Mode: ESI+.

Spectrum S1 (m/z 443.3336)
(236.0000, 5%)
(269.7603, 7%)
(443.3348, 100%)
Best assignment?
Best ion formula, uncertain: C23H48NaO6+. This scan alone may not settle the call. RT 457 s.

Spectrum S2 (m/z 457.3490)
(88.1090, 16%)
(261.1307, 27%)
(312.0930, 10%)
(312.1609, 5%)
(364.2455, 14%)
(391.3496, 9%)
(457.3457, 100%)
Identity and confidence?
Best ion formula, uncertain: C24H50NaO6+. This scan alone may not settle the call. RT 464 s.

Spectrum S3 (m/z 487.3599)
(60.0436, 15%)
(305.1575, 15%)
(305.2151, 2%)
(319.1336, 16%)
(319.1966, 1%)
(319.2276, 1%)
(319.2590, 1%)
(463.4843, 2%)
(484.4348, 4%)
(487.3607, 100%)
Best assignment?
Best ion formula, uncertain: C25H52NaO7+. This scan alone may not settle the call. RT 461 s.

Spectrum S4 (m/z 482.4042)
(42.9309, 2%)
(45.0335, 100%) C2H5O+
(45.0693, 5%) C3H9+
(57.0689, 19%) C4H9+
(71.0861, 19%) C5H11+
(85.0998, 13%) C6H13+
(89.0594, 28%)
(133.0846, 9%)
What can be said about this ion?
Best ion formula, uncertain: C25H56NO7+. RT 450 s.
Possible structures for C25H52O7 [M+NH4]+ (probability): 0.48 CCCCCCCCCCCCCOCCOCCOCCOCCOCCOCCO; 0.52 other

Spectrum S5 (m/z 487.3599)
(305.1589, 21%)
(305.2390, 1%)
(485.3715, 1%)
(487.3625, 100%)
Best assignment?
Best ion formula, uncertain: C25H52NaO7+. This scan alone may not settle the call. RT 465 s.

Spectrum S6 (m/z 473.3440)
(234.0008, 6%)
(305.1541, 17%) C12H26NaO7+
(305.2453, 1%)
(328.2625, 6%)
(470.5646, 1%)
(473.3456, 100%) C24H50NaO7+ (precursor)
What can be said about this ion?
[M+Na]+ of C24H50O7; a weak lead is Hexaethylene glycol monododecyl ether, CCCCCCCCCCCCOCCOCCOCCOCCOCCOCCO or something close to it. This scan alone may not settle the call. RT 449 s.
Possible structures for C24H50O7 [M+Na]+ (probability): 0.66 Hexaethylene glycol monododecyl ether, CCCCCCCCCCCCOCCOCCOCCOCCOCCOCCO; 0.34 other

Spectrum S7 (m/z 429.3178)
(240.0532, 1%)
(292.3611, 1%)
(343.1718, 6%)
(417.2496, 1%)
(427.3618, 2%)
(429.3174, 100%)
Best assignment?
Best ion formula, uncertain: C22H46NaO6+. This scan alone may not settle the call. RT 462 s.

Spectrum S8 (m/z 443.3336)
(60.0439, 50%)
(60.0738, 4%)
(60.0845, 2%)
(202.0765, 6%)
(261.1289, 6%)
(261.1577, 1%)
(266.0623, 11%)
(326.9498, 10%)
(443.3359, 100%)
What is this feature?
Best ion formula, uncertain: C23H48NaO6+. This scan alone may not settle the call. RT 461 s.

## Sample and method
Organism: Thapsia garganica
Preparation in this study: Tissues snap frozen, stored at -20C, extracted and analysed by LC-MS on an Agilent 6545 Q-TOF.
Project: Thapsia Chemical Defense
Keywords: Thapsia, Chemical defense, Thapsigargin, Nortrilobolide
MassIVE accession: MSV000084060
